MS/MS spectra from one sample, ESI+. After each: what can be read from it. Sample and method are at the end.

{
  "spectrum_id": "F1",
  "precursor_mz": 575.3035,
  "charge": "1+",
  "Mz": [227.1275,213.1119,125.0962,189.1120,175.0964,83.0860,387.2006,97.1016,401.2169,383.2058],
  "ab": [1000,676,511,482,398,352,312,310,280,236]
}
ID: Tentative composition C28H47O12+. tR 4.6 min.
Fragment ions: 83.0860 C6H11+ | 97.1016 C7H13+ | 125.0962 C8H13O+ | 175.0964 C8H15O4+ | 189.1120 C9H17O4+ | 213.1119 C11H17O4+ | 227.1275 C12H19O4+ | 383.2058 C20H31O7+ | 387.2006 C19H31O8+ | 401.2169 C20H33O8+

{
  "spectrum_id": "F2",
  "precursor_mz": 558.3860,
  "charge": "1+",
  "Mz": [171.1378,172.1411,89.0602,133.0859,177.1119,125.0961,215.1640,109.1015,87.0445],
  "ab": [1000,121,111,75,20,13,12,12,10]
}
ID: Likely CCCCCCCC(=O)OCCOCCOCCOCCOCCOCCOCCOCCOCCO (C26H52O11, [M+NH4]+). Confidence 0.74. tR 4.6 min.
Fragment ions: 89.0602 C4H9O2+ from *CCOCCO | 171.1378 C10H19O2+ from *CCOC(=O)CCCCCCC
Chance of each structure for C26H52O11 [M+NH4]+: CCCCCCCC(=O)OCCOCCOCCOCCOCCOCCOCCOCCOCCO, p=0.74 | CCCCC(CC)C(=O)OCCOCCOCCOCCOCCOCCOCCOCCOCCO, p=0.05 | not listed, p=0.21

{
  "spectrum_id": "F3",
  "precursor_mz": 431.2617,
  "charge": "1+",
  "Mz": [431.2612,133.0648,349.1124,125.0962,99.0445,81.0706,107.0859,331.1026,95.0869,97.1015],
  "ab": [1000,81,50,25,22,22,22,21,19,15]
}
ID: Ion formula C20H40NaO8+; adduct and structure open. Another ion of the same compound would help confirm this. tR 4.6 min.

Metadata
Listed for the study as a whole: Homo sapiens, environmental samples
Acquired on: Orbitrap (Q-Exactive)
Study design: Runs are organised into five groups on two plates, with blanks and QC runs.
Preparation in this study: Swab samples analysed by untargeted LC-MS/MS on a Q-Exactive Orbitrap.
Sample: material: swab
Accession: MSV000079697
